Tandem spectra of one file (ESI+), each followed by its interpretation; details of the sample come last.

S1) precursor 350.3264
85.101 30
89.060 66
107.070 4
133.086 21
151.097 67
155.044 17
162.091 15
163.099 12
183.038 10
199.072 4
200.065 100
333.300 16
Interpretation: Composition C19H44NO4+; not identified further. Likely class: Organooxygen compounds. Estimated probability 0.99. RT 5.8 min.
Peak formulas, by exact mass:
- m/z 333.300 C19H41O4+ loss of NH3
- m/z 151.097 C6H15O4+ loss of C13H29N
- m/z 107.070 C4H11O3+
- m/z 85.101 C6H13+

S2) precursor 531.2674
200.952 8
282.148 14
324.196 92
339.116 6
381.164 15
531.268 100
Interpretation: Best ion formula, uncertain: C24H45NaO9P+. This ion alone may not settle the call. RT 5.8 min.

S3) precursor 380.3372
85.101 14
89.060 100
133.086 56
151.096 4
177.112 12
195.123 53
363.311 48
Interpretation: Likely 3,6,9,12-Tetraoxatetracosan-1-ol, CCCCCCCCCCCCOCCOCCOCCOCCO or a close isomer (C20H42O5, [M+NH4]+). Estimated probability 0.83. RT 5.8 min.
Peak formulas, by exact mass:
- m/z 363.311 C20H43O5+ loss of NH3
- m/z 195.123 C8H19O5+ loss of C12H27N
- m/z 151.096 C6H15O4+
- m/z 85.101 C6H13+
Chance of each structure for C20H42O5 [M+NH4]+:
- 3,6,9,12-Tetraoxatetracosan-1-ol, CCCCCCCCCCCCOCCOCCOCCOCCO, p=83%
- 2-[2-[2-[2-(3-methylundecoxy)ethoxy]ethoxy]ethoxy]ethanol, CCCCCCCCC(C)CCOCCOCCOCCOCCO, p=6%
- something else, p=11%

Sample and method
Organism: Homo sapiens
MS platform: Q Exactive
Clinical group: no disease reported
Method: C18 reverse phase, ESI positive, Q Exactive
Extract: methanol-water (1:1)
Material: tooth powder
Dataset: phase2 1000 teeth
Repository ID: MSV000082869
